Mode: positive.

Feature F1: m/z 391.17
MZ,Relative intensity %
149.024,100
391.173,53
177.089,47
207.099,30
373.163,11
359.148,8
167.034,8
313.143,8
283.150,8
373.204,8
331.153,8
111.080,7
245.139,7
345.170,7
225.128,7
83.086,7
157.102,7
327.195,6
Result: By mass alone: 157.102 C12H13+, 111.080 C7H11O+, 83.086 C6H11+. Retention time: 466 s.

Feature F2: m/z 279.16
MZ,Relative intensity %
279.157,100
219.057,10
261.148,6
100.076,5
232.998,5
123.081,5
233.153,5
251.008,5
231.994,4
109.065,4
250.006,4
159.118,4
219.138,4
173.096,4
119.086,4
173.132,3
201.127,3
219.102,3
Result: By mass alone: 173.132 C13H17+, 123.081 C8H11O+, 119.086 C9H11+, 109.065 C7H9O+, 100.076 C5H10NO+. Retention time: 502 s.

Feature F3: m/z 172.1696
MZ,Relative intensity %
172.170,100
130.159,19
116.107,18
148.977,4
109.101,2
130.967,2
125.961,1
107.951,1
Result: By mass alone: 130.159 C8H20N+, 116.107 C6H14NO+. Retention time: 502 s.

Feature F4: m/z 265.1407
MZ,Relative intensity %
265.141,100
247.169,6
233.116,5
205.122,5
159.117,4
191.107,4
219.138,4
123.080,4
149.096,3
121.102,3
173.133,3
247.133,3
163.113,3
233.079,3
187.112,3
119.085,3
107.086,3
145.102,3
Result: By mass alone: 123.080 C8H11O+, 121.102 C9H13+, 107.086 C8H11+. Retention time: 501 s.

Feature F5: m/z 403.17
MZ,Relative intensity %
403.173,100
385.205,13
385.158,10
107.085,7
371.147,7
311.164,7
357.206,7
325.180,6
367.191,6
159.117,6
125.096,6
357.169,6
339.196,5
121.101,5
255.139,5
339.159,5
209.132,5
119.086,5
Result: By mass alone: 159.117 C12H15+, 125.096 C8H13O+, 121.101 C9H13+, 119.086 C9H11+, 107.085 C8H11+. Retention time: 467 s.

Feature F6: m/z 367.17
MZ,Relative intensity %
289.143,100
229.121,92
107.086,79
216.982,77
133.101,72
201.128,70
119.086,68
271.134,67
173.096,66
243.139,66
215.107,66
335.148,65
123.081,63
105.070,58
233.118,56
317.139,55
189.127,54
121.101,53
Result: Probably not a sample metabolite as such: calcium adduct ion, CaC14H33NO5S+. Estimated probability 0.51. Retention time: 472 s.

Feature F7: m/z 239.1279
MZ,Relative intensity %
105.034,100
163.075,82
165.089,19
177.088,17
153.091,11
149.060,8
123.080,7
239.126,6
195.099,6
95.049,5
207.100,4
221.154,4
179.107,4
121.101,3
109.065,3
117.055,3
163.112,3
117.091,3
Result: By mass alone: 123.080 C8H11O+. Retention time: 455 s.

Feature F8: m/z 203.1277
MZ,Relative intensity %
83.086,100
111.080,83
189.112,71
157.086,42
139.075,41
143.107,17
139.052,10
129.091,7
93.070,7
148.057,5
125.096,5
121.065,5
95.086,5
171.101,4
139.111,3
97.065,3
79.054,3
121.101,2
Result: By mass alone: 157.086 C8H13O3+, 143.107 C8H15O2+, 129.091 C7H13O2+, 111.080 C7H11O+, 83.086 C6H11+. Retention time: 490 s.

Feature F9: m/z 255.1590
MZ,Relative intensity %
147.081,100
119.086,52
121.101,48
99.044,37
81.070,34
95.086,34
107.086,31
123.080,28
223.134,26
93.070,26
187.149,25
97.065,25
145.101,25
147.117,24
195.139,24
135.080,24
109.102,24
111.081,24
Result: By mass alone: 147.117 C11H15+, 135.080 C9H11O+, 123.080 C8H11O+, 121.101 C9H13+, 119.086 C9H11+, 111.081 C7H11O+, 109.102 C8H13+, 107.086 C8H11+, 99.044 C5H7O2+, 97.065 C6H9O+, 95.086 C7H11+, 93.070 C7H9+, 81.070 C6H9+. Retention time: 497 s.

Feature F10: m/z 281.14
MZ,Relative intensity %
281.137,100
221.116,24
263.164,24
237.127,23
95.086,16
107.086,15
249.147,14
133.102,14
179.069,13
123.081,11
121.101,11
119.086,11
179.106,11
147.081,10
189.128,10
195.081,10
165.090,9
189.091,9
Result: By mass alone: 133.102 C10H13+, 123.081 C8H11O+, 121.101 C9H13+, 119.086 C9H11+, 107.086 C8H11+, 95.086 C7H11+. Retention time: 503 s.

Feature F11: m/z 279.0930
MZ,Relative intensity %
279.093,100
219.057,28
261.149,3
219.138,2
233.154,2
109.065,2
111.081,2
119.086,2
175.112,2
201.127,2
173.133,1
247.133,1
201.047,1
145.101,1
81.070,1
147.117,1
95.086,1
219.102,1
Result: No confident match or formula. Retention time: 501 s.

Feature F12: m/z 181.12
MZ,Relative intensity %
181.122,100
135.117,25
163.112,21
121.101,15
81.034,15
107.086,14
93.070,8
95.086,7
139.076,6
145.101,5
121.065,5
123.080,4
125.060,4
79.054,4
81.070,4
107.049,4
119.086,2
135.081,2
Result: By mass alone: 135.081 C9H11O+, 123.080 C8H11O+, 121.065 C8H9O+, 107.086 C8H11+, 107.049 C7H7O+. Retention time: 479 s.

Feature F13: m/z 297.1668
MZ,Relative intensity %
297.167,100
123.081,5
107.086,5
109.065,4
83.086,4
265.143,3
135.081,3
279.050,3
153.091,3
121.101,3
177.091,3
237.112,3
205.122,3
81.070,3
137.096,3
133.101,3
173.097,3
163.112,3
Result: By mass alone: 133.101 C10H13+, 121.101 C9H13+, 107.086 C8H11+, 83.086 C6H11+, 81.070 C6H9+. Retention time: 486 s.

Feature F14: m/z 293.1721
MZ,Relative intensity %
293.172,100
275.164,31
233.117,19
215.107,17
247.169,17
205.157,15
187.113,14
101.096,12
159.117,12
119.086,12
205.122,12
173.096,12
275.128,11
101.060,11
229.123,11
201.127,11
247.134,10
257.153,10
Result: By mass alone: 101.096 C6H13O+, 101.060 C5H9O2+. Retention time: 468 s.

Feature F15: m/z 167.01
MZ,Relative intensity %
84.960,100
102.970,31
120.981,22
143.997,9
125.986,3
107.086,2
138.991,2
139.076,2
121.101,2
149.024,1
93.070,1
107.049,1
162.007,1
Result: Probably not a sample metabolite as such: calcium adduct ion, CaC3H8N2O2Na+. Estimated probability 0.86. Retention time: 499 s.

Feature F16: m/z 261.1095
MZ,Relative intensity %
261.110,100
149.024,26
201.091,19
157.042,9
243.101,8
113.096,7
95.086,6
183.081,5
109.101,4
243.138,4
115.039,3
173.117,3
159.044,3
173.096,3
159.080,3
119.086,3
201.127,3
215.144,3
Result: By mass alone: 173.117 C9H17O3+, 119.086 C9H11+, 115.039 C5H7O3+, 113.096 C7H13O+, 109.101 C8H13+, 95.086 C7H11+. Retention time: 459 s.

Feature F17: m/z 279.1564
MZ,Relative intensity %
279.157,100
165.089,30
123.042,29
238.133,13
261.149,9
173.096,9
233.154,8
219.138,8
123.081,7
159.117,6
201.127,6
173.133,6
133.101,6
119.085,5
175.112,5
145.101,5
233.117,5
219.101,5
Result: By mass alone: 123.081 C8H11O+. Retention time: 471 s.

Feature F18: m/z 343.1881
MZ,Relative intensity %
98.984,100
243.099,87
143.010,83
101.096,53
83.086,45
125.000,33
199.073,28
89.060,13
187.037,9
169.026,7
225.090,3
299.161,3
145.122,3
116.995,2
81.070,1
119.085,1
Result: By mass alone: 101.096 C6H13O+, 89.060 C4H9O2+, 83.086 C6H11+. Retention time: 488 s.

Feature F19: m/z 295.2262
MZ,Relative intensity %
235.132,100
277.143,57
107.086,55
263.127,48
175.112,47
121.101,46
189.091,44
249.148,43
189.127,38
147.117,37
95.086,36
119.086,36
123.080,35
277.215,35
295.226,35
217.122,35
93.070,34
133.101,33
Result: By mass alone: 147.117 C11H15+, 133.101 C10H13+, 123.080 C8H11O+, 121.101 C9H13+, 119.086 C9H11+, 107.086 C8H11+, 95.086 C7H11+, 93.070 C7H9+. Retention time: 485 s.

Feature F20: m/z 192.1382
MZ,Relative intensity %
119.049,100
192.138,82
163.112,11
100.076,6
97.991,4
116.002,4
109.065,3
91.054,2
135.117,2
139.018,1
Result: By mass alone: 163.112 C11H15O+, 100.076 C5H10NO+. Retention time: 469 s.

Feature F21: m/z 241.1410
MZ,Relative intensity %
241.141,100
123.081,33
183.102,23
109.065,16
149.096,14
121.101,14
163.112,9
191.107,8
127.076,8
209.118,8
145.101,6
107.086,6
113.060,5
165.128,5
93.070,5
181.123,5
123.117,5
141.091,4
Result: Unknown. Retention time: 475 s.

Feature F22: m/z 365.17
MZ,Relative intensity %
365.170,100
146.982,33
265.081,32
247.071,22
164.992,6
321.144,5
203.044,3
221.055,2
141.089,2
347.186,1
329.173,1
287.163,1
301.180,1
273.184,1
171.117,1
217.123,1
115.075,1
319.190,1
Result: No confident match or formula. Retention time: 488 s.

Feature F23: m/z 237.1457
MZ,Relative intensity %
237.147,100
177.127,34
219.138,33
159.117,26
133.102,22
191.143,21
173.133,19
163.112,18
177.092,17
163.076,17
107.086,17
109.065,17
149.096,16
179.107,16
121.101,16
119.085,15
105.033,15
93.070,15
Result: By mass alone: 163.112 C11H15O+. Retention time: 467 s.

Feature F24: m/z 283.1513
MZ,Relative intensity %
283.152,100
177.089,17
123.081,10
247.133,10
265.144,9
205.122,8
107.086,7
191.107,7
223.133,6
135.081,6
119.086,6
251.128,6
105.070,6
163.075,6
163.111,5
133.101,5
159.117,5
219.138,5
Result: By mass alone: 159.117 C12H15+, 133.101 C10H13+, 119.086 C9H11+, 107.086 C8H11+, 105.070 C8H9+. Retention time: 452 s.

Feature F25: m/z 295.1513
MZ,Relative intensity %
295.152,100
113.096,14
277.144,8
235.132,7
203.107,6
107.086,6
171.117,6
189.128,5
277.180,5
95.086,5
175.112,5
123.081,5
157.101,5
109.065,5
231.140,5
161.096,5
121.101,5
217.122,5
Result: By mass alone: 171.117 C13H15+, 157.101 C12H13+, 123.081 C8H11O+, 121.101 C9H13+, 113.096 C7H13O+, 109.065 C7H9O+, 107.086 C8H11+, 95.086 C7H11+. Retention time: 500 s.

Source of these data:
Source given for the study: environmental samples
Acquired on: Q Exactive
Latitude and longitude as deposited: 34.85 N, 121.40 W
Method: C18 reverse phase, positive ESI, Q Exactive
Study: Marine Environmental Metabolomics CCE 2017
Tags: Metabolomics, Dissolved Organic Matter, DOM, Environmental Metabolomics
Accession: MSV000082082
